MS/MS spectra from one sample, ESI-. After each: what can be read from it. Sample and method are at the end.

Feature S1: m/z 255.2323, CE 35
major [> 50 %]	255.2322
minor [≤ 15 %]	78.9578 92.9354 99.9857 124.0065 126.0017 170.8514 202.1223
Ion formula probably C16H31O2-. It comes off at 514 s.

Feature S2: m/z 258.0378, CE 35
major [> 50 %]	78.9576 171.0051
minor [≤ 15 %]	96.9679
Ion formula probably C6H13NO8P-. A better scan would help confirm this. It comes off at 514 s.

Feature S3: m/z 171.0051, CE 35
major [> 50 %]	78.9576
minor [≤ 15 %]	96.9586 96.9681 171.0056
Ion formula C3H8O6P-; adduct and structure open. It comes off at 517 s.

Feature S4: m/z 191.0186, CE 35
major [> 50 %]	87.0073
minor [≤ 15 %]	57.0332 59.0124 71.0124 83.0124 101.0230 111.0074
C6H7O7-; most likely C6H8O7 as [M-H]-. No structure assigned. It comes off at 523 s.

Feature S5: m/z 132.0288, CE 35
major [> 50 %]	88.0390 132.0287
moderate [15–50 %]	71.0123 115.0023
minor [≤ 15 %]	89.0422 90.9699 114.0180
Losses from the precursor: NH3 to 115.0023, CO2 to 88.0390. It comes off at 526 s.

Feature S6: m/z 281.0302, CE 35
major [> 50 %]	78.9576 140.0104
Ion formula C4H15N2O8P2-; adduct and structure open. Another ion of the same compound would help confirm this. It comes off at 526 s.

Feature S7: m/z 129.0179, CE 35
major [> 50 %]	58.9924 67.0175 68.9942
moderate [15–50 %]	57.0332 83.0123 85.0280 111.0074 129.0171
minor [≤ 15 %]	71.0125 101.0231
Losses from the precursor: H2O to 111.0074, CO2 to 85.0280, CH2O2 to 83.0123. It comes off at 535 s.

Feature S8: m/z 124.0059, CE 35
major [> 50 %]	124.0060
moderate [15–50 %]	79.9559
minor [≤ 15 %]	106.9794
Reads as inorganic or metal-containing ion. It comes off at 536 s.

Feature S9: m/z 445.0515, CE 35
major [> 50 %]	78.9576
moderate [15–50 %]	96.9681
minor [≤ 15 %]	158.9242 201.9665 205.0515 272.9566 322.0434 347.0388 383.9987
[M-H]- of C11H20N4O11P2, probably Cdp-ethanolamine, NCCOP(=O)(O)OP(=O)(O)OCC1OC(n2ccc(N)nc2=O)C(O)C1O. It comes off at 539 s.

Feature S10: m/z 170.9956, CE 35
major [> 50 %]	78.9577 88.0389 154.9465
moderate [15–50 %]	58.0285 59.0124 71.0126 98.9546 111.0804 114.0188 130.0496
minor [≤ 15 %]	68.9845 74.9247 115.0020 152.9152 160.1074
Reads as inorganic or metal-containing ion. A better scan would help confirm this. It comes off at 542 s.

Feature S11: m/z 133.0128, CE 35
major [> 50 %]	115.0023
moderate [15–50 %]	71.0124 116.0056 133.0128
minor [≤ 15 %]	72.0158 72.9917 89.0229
Losses from the precursor: H2O to 115.0023, C2H4O2 to 72.9917. It comes off at 545 s.

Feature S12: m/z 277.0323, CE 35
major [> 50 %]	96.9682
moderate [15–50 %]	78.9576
Ion formula C6H14O10P-; adduct and structure open. It comes off at 545 s.

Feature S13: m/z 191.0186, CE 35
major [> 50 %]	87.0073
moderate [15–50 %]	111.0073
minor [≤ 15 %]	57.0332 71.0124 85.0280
C6H7O7-; most likely C6H8O7 as [M-H]-. No structure assigned. It comes off at 548 s.

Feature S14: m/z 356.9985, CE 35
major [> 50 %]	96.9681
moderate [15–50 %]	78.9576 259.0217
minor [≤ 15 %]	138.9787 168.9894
Ion formula C6H15O13P2-; adduct and structure open. Another ion of the same compound would help confirm this. It comes off at 548 s.

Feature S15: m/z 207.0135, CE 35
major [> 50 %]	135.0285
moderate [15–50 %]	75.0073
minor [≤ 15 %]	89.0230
Ion formula probably C6H7O8-. A better scan would help confirm this. It comes off at 548 s.

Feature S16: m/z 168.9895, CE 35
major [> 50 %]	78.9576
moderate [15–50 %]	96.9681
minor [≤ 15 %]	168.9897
Ion formula C3H6O6P-; adduct and structure open. It comes off at 551 s.

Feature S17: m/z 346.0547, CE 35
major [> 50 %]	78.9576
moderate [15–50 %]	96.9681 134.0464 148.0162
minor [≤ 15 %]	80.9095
Ion formula C10H13N5O7P-; adduct and structure open. A better scan would help confirm this. Some main peaks are unassigned, so the spectrum may be mixed. It comes off at 551 s.

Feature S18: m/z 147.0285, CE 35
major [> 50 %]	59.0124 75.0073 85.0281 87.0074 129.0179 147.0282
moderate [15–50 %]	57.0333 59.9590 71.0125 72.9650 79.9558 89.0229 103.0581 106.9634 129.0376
Losses from the precursor: H2O to 129.0179, C2H4O2 to 87.0074. It comes off at 554 s.

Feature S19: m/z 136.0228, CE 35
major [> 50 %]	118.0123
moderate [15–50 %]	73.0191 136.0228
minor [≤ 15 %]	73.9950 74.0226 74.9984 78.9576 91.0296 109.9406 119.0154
Losses from the precursor: H2O to 118.0123. It comes off at 554 s.

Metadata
Sample origin: Mus musculus
MS platform: Thermo Q Exactive Orbitrap
Preparation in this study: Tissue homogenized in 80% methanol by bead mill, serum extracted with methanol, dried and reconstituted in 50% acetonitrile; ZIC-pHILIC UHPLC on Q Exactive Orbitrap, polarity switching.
Run details: health: diabetic pregnancy (hyperglycemic); time: embryonic day 18; genotype: Akita diabetic dam; treatment: 13C-glucose infusion of dam for 3 hours; material: fetal brain
Study: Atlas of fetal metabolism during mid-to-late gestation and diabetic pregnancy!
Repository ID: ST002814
